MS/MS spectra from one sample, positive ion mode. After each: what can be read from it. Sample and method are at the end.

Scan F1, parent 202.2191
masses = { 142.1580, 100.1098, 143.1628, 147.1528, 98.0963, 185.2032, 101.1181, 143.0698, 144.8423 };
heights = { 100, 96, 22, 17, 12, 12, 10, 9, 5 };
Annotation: Formula: undetermined. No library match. Retention 10.0 min.

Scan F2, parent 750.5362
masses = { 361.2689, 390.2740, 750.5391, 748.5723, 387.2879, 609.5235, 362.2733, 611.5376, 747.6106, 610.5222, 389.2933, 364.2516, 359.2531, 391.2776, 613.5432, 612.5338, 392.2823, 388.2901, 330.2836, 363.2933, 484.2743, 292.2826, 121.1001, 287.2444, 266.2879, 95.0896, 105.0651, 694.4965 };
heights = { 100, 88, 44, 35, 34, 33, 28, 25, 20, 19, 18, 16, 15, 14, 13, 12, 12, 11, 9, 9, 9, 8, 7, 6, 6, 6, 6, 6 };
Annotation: The ion is C43H77NO7P+. Likely class: Glycerophospholipids. (p = 0.98). Retention 11.2 min.
Fragment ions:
750.5391 precursor
612.5338 C40H70NO3+ loss of C3H7O4P
611.5376 C41H71O3+ loss of C2H6NO4P
609.5235 C41H69O3+ loss of C2H8NO4P
390.2740 C20H41NO4P+
387.2879 C25H39O3+
121.1001 C9H13+

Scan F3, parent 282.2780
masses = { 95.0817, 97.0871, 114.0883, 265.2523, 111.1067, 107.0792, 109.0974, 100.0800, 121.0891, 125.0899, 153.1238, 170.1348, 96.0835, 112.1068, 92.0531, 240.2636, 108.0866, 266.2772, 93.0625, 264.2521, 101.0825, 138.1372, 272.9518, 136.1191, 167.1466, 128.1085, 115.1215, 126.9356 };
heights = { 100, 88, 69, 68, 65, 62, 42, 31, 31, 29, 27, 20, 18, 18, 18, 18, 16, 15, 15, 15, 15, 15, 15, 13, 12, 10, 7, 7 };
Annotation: Losses from the precursor: NH3 to 265.2523. Formula: undetermined. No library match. Retention 11.1 min.

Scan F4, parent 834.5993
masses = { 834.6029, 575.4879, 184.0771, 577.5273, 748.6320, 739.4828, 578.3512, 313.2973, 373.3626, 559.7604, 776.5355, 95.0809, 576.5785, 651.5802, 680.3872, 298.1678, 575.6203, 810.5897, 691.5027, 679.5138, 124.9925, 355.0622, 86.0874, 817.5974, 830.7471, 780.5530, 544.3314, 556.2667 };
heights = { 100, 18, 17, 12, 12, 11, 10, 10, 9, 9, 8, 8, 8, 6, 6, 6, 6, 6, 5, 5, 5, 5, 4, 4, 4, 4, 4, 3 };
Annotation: Ion formula probably C48H85NO8P+. This scan alone may not settle the call. Retention 10.2 min.

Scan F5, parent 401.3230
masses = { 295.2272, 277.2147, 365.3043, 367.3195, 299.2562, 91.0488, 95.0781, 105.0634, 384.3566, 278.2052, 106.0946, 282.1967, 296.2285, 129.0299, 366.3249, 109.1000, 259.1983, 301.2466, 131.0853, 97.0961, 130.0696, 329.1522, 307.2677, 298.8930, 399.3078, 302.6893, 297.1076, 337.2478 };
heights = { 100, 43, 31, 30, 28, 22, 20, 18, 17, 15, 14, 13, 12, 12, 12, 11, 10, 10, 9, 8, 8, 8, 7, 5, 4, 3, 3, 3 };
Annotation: Losses from the precursor: 2 H2O to 365.3043. Fragments with one fitting formula: 131.0853 C10H11+. Formula: undetermined. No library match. Retention 11.2 min.

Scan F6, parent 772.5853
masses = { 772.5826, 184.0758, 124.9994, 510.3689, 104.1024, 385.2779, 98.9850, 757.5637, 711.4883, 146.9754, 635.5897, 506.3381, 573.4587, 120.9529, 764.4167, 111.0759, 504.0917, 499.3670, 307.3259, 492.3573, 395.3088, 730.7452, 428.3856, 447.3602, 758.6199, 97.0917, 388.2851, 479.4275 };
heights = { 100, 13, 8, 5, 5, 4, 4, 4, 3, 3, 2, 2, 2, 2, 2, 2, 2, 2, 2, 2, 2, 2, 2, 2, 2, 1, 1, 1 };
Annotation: Ion formula probably C43H83NO8P+. Retention 10.9 min.
Fragment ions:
772.5826 precursor
757.5637 C42H80NO8P+•
573.4587 C33H66O5P+ loss of C10H17NO3
510.3689 C29H53NO4P+
428.3856 C29H50NO+
388.2851 C24H38NO3+
184.0758 C12H10NO+
124.9994 C2H6O4P+

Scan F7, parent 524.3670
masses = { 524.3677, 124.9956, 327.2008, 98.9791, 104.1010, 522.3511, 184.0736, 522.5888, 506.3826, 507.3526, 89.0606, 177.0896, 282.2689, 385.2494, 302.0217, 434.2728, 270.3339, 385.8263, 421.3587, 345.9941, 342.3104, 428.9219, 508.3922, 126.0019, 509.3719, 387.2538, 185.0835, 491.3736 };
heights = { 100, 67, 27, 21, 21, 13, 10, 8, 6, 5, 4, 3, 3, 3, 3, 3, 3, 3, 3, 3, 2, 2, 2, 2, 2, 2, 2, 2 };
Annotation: The ion is C26H55NO7P+. Retention 10.7 min.

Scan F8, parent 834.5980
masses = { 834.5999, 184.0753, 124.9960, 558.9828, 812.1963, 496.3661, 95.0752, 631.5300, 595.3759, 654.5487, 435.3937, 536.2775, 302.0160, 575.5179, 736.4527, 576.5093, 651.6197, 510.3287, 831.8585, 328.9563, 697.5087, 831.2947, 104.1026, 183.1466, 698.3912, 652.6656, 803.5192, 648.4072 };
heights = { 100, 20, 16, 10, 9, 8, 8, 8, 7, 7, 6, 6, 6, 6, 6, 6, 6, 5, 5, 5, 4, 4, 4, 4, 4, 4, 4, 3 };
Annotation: Ion formula probably C48H85NO8P+. Retention 10.8 min.

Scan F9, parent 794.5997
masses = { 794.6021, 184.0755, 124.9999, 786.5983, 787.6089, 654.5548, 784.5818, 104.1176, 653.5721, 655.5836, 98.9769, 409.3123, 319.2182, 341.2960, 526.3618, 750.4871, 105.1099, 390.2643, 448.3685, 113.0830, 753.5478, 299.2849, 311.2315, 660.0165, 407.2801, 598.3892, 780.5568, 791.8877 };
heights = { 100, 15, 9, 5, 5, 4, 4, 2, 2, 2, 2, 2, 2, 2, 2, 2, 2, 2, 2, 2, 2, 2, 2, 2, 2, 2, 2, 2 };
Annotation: Likely formula C46H84NO7P ([M+H]+, ion C46H85NO7P+). Likely class: Glycerophospholipids. (p = 0.75). Retention 11.2 min.
Fragment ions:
794.6021 precursor
654.5548 C39H77NO4P+ loss of C7H8O3
526.3618 C29H53NO5P+
390.2643 C23H36NO4+
311.2315 C15H36O4P+
184.0755 C12H10NO+
124.9999 C2H6O4P+

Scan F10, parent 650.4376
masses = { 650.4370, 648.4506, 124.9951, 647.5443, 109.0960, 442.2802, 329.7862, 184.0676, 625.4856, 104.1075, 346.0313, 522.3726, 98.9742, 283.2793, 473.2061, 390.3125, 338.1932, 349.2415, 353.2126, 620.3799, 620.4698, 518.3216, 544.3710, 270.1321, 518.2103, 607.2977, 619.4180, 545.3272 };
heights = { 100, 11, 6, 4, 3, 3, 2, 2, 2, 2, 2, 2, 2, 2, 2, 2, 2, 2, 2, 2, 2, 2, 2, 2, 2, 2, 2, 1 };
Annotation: Ion formula probably C33H65NO9P+. This scan alone may not settle the call. Retention 10.1 min.

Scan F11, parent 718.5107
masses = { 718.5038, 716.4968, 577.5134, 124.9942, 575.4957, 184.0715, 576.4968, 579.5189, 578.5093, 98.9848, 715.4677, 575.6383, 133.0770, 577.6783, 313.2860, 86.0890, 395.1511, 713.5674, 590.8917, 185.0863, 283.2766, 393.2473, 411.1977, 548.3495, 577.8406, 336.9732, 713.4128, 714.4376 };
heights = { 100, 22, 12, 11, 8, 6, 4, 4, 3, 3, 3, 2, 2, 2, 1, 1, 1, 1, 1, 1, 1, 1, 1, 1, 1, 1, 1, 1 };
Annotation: Candidate ion formulas, none certain: C42H73NO6P+ 0.43. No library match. Retention 10.8 min.

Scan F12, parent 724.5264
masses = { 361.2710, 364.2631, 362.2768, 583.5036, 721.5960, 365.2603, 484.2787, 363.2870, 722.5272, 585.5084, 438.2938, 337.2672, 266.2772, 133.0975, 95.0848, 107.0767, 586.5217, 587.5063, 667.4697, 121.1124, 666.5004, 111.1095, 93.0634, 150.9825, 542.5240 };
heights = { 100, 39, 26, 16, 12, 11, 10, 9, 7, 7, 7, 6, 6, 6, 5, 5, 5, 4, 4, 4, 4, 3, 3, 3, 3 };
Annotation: Likely formula C41H74NO7P ([M+H]+, ion C41H75NO7P+). Likely class: Glycerophospholipids. (p = 0.90). Retention 10.2 min.
Fragment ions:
583.5036 C39H67O3+ loss of C2H8NO4P
484.2787 C25H43NO6P+
438.2938 C21H45NO6P+
364.2631 C25H34NO+
363.2870 C23H39O3+
361.2710 C23H37O3+
95.0848 C7H11+

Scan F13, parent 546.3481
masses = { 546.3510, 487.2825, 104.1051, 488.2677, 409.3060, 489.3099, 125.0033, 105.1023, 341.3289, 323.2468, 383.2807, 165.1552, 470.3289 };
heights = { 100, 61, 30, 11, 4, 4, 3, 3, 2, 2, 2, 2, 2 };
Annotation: The ion is C26H54NNaO7P+. This scan alone may not settle the call. Retention 11.1 min.

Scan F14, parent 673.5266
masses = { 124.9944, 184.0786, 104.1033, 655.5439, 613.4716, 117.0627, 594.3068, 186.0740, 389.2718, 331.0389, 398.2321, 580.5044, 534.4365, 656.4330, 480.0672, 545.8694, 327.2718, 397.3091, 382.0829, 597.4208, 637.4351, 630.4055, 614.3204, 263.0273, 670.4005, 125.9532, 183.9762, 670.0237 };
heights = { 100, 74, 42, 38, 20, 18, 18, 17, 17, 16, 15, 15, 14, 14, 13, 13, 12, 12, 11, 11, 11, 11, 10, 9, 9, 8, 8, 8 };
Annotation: Ion formula probably C37H74N2O6P+. This scan alone may not settle the call. Retention 10.6 min.

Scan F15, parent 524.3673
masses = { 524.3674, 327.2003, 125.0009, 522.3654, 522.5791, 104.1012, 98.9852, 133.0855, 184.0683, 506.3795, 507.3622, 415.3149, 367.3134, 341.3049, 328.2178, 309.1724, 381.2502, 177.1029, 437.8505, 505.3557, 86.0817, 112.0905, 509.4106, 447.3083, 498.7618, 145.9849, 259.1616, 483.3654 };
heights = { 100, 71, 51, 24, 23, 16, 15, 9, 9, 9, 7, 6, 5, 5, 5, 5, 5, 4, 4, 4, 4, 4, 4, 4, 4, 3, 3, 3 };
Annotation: The ion is C26H55NO7P+. Retention 10.7 min.

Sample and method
Organism: Homo sapiens
MS platform: micrOTOF-Q II
Study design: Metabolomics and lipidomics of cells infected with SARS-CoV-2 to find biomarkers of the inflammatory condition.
This injection: method: HPLC-MS, micrOTOF-Q II
Title: Study on the metabolomics and lipidomics approach of cells infected by SARS-CoV-2 virus (Brazil)
Tags: mass spectrometry, metabolomics, lipidomics, SARS-CoV-2
